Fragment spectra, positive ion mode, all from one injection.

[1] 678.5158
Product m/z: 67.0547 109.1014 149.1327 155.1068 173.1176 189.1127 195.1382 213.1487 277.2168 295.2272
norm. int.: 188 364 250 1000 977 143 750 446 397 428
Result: C36H72NO10+; most likely C36H68O10 as [M+NH4]+. No structure assigned. (p = 0.75). RT = 9.1 min.
Peak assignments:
  67.0547: C5H7+
  109.1014: C8H13+
  149.1327: C11H17+
  155.1068: C9H15O2+
  173.1176: C9H17O3+
  189.1127: C9H17O4+
  195.1382: C12H19O2+
  213.1487: C12H21O3+
  277.2168: C18H29O2+
  295.2272: C18H31O3+

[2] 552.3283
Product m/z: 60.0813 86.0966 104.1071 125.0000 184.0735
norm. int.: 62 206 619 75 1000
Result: Tentatively the lipid LPC 18:2;O2 (C26H50NO9P, [M+H]+). (p = 0.91). RT = 9.1 min.
Peak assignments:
  60.0813: C3H10N+
  86.0966: C5H12N+
  104.1071: C5H14NO+
  125.0000: C2H6O4P+
  184.0735: C5H15NO4P+

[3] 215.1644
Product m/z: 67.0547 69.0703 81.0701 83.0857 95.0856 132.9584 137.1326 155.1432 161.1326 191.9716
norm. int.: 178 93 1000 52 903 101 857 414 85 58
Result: C12H23O3+; most likely C12H22O3 as [M+H]+. No structure assigned. (p = 0.96). RT = 9.2 min.
Peak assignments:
  67.0547: C5H7+
  69.0703: C5H9+
  81.0701: C6H9+
  83.0857: C6H11+
  95.0856: C7H11+
  137.1326: C10H17+ loss of C2H6O3
  155.1432: C10H19O+ loss of C2H4O2
  161.1326: C12H17+ loss of 3 H2O

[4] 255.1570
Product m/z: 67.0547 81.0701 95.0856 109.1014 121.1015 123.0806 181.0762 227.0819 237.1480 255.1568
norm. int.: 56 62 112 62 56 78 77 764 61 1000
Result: Ion formula probably C12H24NaO4+. RT = 9.2 min

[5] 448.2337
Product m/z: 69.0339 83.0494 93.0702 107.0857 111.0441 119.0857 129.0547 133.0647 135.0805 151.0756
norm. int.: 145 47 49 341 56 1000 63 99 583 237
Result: C24H34NO7+; most likely C24H30O7 as [M+NH4]+. No structure assigned. (p = 0.77). RT = 9.3 min.
Peak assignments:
  69.0339: C4H5O+
  83.0494: C5H7O+
  93.0702: C7H9+
  107.0857: C8H11+
  111.0441: C6H7O2+
  119.0857: C9H11+
  129.0547: C6H9O3+
  133.0647: C9H9O+
  135.0805: C9H11O+
  151.0756: C9H11O2+

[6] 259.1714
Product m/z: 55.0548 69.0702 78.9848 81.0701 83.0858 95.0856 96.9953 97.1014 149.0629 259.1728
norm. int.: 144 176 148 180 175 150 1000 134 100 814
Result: Low-mass fragments fit 97.1014 C7H13+, 95.0856 C7H11+, 83.0858 C6H11+, 81.0701 C6H9+, 69.0702 C5H9+, 55.0548 C4H7+. Formula: undetermined. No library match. RT = 9.3 min

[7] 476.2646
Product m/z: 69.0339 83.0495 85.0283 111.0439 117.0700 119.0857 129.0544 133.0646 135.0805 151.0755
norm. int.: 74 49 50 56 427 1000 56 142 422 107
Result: Ion formula probably C26H38NO7+. (p = 0.61). RT = 9.5 min.
Peak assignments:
  69.0339: C4H5O+
  83.0495: C5H7O+
  85.0283: C4H5O2+
  111.0439: C6H7O2+
  117.0700: C9H9+
  119.0857: C9H11+
  129.0544: C6H9O3+
  133.0646: C9H9O+
  135.0805: C9H11O+
  151.0755: C9H11O2+

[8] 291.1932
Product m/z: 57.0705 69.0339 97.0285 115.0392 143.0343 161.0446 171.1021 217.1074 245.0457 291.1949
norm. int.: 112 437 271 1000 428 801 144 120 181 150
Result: Ion formula probably C16H28NaO3+. Another ion of the same compound would help confirm this. (p = 0.62). RT = 9.5 min.
Peak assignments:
  57.0705: C4H9+
  69.0339: C4H5O+
  97.0285: C5H5O2+
  115.0392: C5H7O3+
  171.1021: C9H15O3+
  291.1949: precursor

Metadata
Source given for the study: 818|Bacteroides thetaiotaomicron
MS platform: Q Exactive
Time: 72 h
Method: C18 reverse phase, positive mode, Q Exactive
Extract: C18 SPE, methanol-water (1:1)
Medium: PSB
Treatment: Beef extract
Study: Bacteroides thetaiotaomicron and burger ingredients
